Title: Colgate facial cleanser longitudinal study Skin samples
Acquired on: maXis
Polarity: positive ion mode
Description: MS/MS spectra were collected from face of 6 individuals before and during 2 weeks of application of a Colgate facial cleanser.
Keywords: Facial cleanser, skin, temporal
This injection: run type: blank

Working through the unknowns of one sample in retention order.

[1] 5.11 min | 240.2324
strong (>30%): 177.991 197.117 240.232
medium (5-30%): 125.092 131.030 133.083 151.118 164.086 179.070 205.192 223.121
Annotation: Tentative composition C15H30NO+. This scan alone may not settle the call. Much of the strong signal is not assigned to this ion.

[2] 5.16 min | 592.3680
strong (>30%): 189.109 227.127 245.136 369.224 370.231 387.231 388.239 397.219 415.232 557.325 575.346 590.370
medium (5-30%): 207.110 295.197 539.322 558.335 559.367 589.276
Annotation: Ion formula C29H54NO11+; adduct and structure open. This scan alone may not settle the call.

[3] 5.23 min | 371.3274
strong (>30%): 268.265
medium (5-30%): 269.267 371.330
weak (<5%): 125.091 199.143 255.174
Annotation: Tentative composition C21H43N2O3+.
Peak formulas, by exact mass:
- 268.265 = C17H34NO+
- 371.330 = precursor

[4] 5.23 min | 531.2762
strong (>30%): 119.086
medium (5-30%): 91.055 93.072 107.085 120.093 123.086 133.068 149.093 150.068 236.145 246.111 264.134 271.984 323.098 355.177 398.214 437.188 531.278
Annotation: Fragments with one fitting formula: 119.086 C9H11+, 91.055 C7H7+.

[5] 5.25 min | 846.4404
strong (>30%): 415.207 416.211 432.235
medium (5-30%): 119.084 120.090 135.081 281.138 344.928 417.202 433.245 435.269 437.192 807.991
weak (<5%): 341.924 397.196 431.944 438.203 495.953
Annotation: Ion C48H64NO12+, likely [2M+NH4]+ of C24H30O6; structure open. This ion alone may not settle the call.
Peak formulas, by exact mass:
- 135.081 = C9H11O+
- 281.138 = C15H21O5+
- 397.196 = C31H25+
- 415.207 = C31H27O+
- 417.202 = C27H29O4+
- 433.245 = C21H37O9+
- 435.269 = C32H35O+
- 438.203 = C29H28NO3+

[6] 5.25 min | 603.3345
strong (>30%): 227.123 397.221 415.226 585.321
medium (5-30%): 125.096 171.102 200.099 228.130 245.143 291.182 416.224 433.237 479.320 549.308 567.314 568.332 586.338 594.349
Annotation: Ion formula C30H51O12+; adduct and structure open. This scan alone may not settle the call. Much of the strong signal is not assigned to this ion.

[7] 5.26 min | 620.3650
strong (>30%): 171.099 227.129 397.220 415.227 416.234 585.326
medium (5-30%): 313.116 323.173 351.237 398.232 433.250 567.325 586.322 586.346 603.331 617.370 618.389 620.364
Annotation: Ion formula C30H54NO12+; adduct and structure open. This scan alone may not settle the call.

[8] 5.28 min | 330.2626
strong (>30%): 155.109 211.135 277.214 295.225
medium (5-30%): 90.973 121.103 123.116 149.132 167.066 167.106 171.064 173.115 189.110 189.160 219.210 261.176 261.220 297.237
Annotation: Tentative composition C18H36NO4+.

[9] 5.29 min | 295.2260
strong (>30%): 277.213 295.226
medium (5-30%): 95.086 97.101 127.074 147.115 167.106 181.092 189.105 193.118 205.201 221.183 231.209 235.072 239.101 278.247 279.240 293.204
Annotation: Ion formula C18H31O3+; adduct and structure open.

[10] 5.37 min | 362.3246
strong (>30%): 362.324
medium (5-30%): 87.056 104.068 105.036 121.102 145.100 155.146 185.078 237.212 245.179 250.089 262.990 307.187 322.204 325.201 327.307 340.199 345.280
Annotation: Tentative composition C20H44NO4+. This scan alone may not settle the call. Much of the strong signal is not assigned to this ion.

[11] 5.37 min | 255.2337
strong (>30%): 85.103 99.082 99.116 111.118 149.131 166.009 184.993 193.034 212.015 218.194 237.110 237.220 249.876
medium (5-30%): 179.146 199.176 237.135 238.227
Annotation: Ion formula C16H31O2+; adduct and structure open. This scan alone may not settle the call. Much of the strong signal is not assigned to this ion.

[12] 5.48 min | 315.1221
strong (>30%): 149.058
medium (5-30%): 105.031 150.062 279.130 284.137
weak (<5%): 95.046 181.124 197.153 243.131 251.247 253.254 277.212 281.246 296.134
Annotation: Ion formula C18H19O5+; adduct and structure open. This scan alone may not settle the call. Much of the strong signal is not assigned to this ion.

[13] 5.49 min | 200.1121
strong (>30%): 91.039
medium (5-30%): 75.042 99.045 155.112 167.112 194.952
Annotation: Ion C6H18NO6+, likely [M+NH4]+ of C6H14O6; structure open. This scan alone may not settle the call.
Peak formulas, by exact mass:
- 91.039 = C3H7O3+
- 99.045 = C5H7O2+
Chance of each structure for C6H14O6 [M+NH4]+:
- 14% dimethoxymethylperoxy(dimethoxy)methane, COC(OC)OOC(OC)OC
- 11% 2-hydroperoxy-2-(2-hydroperoxypropan-2-ylperoxy)propane, CC(C)(OO)OOC(C)(C)OO
- 75% other

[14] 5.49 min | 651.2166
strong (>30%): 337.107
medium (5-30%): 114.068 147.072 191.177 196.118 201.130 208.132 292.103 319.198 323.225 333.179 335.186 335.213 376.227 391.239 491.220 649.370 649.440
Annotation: Tentative composition C36H36NaO10+. This scan alone may not settle the call.

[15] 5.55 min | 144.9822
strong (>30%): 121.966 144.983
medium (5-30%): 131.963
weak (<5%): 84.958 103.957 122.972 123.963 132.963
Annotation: Reads as inorganic or metal-containing ion.

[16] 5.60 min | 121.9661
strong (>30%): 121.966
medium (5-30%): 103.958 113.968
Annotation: Reads as iron adduct ion (FeC2H5NNa+). This scan alone may not settle the call.

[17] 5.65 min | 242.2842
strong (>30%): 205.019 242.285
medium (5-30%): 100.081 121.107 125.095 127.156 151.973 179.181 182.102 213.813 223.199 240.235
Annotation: Tentative composition C16H36N+.

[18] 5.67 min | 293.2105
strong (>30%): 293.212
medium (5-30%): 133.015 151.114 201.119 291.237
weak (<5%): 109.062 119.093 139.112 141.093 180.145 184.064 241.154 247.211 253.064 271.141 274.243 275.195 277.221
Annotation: Tentative composition C18H29O3+.

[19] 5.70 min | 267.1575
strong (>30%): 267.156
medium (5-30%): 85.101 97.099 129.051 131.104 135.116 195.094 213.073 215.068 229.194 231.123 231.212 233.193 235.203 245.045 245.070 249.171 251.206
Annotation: Losses from the precursor: C5H8O4 to 135.116. Fragments with one fitting formula: 85.101 C6H13+.

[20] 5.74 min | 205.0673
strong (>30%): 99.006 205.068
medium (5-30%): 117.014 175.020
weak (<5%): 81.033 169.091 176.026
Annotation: Tentative composition C6H14NaO6+. This scan alone may not settle the call.
Peak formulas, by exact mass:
- 81.033 = C5H5O+
- 99.006 = C2H4NaO3+
- 117.014 = C2H6NaO4+ loss of C4H8O2
- 175.020 = C4H8NaO6+ loss of C2H6
- 205.068 = precursor

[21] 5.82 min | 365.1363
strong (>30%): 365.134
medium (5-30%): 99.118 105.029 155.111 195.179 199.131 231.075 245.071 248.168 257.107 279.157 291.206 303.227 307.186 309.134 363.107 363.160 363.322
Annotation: Tentative composition C20H22NaO5+. This ion alone may not settle the call. Much of the strong signal is not assigned to this ion.

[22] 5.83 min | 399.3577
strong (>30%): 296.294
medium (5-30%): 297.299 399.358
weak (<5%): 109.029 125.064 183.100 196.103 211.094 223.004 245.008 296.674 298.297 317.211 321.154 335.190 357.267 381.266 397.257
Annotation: Likely pendecamaine, CCCCCCCCCCCCCCCC(=O)NCCC[N+](C)(C)CC(=O)[O-] or a close isomer (C23H46N2O3, [M+H]+). Likely class: Carboxylic acids and derivatives.
Peak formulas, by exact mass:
- 296.294 = C19H38NO+
- 399.358 = precursor
Chance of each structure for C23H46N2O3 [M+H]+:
- 80% pendecamaine, CCCCCCCCCCCCCCCC(=O)NCCC[N+](C)(C)CC(=O)[O-]
- 20% other

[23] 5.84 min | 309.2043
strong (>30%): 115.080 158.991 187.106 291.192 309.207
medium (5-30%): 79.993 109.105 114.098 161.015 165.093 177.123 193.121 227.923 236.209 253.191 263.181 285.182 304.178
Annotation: Ion formula C18H29O4+; adduct and structure open. This scan alone may not settle the call. Much of the strong signal is not assigned to this ion.

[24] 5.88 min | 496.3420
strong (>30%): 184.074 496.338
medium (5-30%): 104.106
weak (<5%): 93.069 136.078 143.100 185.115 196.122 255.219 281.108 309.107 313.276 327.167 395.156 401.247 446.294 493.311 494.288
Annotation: Tentative composition C24H51NO7P+. Likely class: Glycerophospholipids.
Peak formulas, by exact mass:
- 93.069 = C7H9+
- 104.106 = C5H14NO+
- 184.074 = C5H15NO4P+
- 401.247 = C21H38O5P+ loss of C3H13NO2
- 496.338 = precursor

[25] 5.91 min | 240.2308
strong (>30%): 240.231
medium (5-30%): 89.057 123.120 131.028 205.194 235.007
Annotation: Tentative composition C15H30NO+. This scan alone may not settle the call.
